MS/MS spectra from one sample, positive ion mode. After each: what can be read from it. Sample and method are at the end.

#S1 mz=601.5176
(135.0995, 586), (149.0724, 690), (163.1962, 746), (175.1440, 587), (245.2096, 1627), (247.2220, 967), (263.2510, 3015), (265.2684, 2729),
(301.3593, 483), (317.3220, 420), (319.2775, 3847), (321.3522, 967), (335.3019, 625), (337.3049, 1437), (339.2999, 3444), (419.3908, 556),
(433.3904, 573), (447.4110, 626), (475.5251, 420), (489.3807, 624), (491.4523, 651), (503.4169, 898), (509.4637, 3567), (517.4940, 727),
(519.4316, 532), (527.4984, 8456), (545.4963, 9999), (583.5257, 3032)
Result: Tentative composition C39H69O4+. This scan alone may not settle the call. Elutes at 1344 s.

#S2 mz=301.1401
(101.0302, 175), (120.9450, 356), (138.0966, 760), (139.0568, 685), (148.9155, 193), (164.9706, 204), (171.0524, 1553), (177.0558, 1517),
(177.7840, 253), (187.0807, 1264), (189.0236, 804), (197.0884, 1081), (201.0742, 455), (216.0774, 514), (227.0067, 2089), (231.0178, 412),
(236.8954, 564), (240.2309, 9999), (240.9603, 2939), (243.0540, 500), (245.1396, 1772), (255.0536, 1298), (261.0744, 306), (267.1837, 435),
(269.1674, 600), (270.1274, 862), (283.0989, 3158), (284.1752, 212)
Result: Tentative composition C16H22NaO4+. This scan alone may not settle the call. Elutes at 1348 s.

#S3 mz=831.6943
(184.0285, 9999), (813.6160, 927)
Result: Probably SM 42:1;O3, C47H95N2O7P, as [M+H]+. This scan alone may not settle the call. Elutes at 1352 s.
Assigned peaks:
  184.0285 = C8H9O3P+•

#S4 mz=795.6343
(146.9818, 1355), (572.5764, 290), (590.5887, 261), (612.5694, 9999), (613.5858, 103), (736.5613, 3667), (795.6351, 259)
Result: Ion C44H89N2NaO6P+, likely [M+Na]+ of C44H89N2O6P; structure open. Elutes at 1361 s.
Assigned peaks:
  146.9818 = C2H5NaO4P+
  736.5613 = C41H80NNaO6P+
  795.6351 = C44H89N2NaO6P+ precursor

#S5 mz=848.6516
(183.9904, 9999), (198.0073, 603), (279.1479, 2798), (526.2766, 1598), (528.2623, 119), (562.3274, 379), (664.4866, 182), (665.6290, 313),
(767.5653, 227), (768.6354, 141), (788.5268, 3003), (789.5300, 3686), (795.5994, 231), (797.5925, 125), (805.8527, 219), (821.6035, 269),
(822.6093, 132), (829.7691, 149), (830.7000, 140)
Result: Tentative composition C50H91NO7P+. This scan alone may not settle the call. Elutes at 1361 s.

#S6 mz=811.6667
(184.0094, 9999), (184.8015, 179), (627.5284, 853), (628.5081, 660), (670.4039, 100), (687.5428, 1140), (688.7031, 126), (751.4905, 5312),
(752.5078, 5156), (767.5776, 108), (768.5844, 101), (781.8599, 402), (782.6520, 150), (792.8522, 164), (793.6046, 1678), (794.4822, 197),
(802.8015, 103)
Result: The ion is C47H92N2O6P+. This scan alone may not settle the call. Much of the strong signal is not assigned to this ion. Elutes at 1362 s.

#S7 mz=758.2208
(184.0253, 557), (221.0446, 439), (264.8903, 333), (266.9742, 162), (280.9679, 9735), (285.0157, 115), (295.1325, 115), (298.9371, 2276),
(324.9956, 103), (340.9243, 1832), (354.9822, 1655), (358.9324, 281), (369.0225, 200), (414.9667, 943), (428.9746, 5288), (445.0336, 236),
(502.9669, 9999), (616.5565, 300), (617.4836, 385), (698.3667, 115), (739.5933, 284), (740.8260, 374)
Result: Reads as siloxane background ion. This scan alone may not settle the call. Elutes at 1363 s.

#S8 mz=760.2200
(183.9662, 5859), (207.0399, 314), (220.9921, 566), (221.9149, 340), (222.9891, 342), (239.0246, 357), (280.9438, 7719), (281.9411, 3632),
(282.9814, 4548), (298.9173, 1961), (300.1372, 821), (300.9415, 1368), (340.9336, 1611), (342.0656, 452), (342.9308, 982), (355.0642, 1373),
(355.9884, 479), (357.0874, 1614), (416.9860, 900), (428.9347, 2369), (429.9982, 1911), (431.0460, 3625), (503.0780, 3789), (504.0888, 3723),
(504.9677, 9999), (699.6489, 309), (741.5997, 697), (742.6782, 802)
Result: Reads as siloxane background ion. This scan alone may not settle the call. Elutes at 1363 s.

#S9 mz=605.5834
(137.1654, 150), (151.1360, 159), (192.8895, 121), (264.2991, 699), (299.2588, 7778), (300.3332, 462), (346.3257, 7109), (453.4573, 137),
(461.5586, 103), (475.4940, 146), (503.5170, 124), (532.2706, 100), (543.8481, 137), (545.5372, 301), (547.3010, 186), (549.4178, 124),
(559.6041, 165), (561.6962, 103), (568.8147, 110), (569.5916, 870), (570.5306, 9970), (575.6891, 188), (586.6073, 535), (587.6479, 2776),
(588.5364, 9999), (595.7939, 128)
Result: Reads as inorganic or metal-containing ion. This scan alone may not settle the call. Elutes at 1364 s.

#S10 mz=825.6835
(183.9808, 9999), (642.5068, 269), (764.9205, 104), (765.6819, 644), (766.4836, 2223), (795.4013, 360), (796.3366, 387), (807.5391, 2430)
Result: The ion is C48H94N2O6P+. This scan alone may not settle the call. Elutes at 1365 s.

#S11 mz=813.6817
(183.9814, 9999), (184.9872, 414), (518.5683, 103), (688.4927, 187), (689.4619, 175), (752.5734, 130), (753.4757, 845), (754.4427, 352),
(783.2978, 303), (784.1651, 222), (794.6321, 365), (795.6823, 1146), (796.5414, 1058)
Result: Tentative composition C47H94N2O6P+. This scan alone may not settle the call. Much of the strong signal is not assigned to this ion. Elutes at 1366 s.

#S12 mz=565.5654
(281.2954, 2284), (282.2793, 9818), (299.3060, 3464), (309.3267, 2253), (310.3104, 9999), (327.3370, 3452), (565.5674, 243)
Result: Likely N-[2-(hexadecanoylamino)ethyl]octadecanamide, CCCCCCCCCCCCCCCCCC(=O)NCCNC(=O)CCCCCCCCCCCCCCC or a close isomer (C36H72N2O2, [M+H]+). Elutes at 1366 s.
Ranked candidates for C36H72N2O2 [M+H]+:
  N-[2-(hexadecanoylamino)ethyl]octadecanamide, CCCCCCCCCCCCCCCCCC(=O)NCCNC(=O)CCCCCCCCCCCCCCC (0.73)
  something else (0.27)
Assigned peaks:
  281.2954 = C18H37N2+
  282.2793 = C18H36NO+
  299.3060 = C18H39N2O+
  309.3267 = C20H41N2+
  310.3104 = C20H40NO+
  327.3370 = C20H43N2O+
  565.5674 = C36H73N2O2+ precursor

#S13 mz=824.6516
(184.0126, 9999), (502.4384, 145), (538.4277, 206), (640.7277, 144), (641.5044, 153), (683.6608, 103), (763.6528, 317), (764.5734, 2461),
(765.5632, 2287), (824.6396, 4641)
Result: Tentative composition C48H91NO7P+. This scan alone may not settle the call. Elutes at 1373 s.
Assigned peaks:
  764.5734 = C45H81O7P+•

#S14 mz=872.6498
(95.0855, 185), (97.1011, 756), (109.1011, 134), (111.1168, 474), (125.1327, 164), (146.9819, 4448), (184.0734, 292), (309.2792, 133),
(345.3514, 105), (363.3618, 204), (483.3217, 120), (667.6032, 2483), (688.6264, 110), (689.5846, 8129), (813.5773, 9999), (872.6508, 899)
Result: Ion C50H92NNaO7P+, likely [M+Na]+ of C50H92NO7P; structure open. Class: Glycerophospholipids. Elutes at 1373 s.
Assigned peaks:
  97.1011 = C7H13+
  111.1168 = C8H15+
  146.9819 = C2H5NaO4P+
  667.6032 = C45H79O3+
  813.5773 = C47H83NaO7P+
  872.6508 = C50H92NNaO7P+ precursor

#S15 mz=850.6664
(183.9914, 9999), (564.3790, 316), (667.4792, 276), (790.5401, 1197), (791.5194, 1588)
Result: A weak lead: PC 42:3, C50H94NO8P, [M+H-H2O]+. Elutes at 1379 s.
Assigned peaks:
  183.9914 = C7H5O4P+•

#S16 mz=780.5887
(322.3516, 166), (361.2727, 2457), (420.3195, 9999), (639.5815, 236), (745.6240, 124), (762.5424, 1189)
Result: Tentative composition C45H83NO7P+. This scan alone may not settle the call. Elutes at 1380 s.

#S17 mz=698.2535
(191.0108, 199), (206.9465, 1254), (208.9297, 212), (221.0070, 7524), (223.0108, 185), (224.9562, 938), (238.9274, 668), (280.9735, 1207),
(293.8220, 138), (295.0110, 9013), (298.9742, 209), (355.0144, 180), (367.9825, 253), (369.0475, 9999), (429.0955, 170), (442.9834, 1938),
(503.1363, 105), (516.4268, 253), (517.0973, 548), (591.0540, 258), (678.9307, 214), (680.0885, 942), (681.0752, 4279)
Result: Reads as siloxane background ion. This scan alone may not settle the call. Elutes at 1382 s.

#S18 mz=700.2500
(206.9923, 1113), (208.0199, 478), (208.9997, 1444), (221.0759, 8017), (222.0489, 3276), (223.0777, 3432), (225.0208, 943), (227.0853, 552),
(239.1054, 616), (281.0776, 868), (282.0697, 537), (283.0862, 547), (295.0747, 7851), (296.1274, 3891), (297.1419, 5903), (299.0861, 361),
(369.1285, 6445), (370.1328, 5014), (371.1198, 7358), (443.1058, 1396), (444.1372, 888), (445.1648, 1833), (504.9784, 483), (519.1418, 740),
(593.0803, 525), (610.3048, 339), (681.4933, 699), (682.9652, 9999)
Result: Reads as siloxane background ion. This scan alone may not settle the call. Elutes at 1385 s.

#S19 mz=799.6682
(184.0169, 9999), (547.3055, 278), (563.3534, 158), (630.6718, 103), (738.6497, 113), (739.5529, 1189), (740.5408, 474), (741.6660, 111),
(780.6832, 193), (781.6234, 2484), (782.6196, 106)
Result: Tentative composition C46H92N2O6P+. This scan alone may not settle the call. Elutes at 1385 s.

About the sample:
Species: Homo sapiens
Instrument: LTQ Velos ETD
Study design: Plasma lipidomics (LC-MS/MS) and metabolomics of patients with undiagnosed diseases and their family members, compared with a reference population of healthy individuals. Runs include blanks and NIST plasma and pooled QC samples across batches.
Material: blood plasma
Method: LC-MS/MS lipidomics, positive mode
Clinical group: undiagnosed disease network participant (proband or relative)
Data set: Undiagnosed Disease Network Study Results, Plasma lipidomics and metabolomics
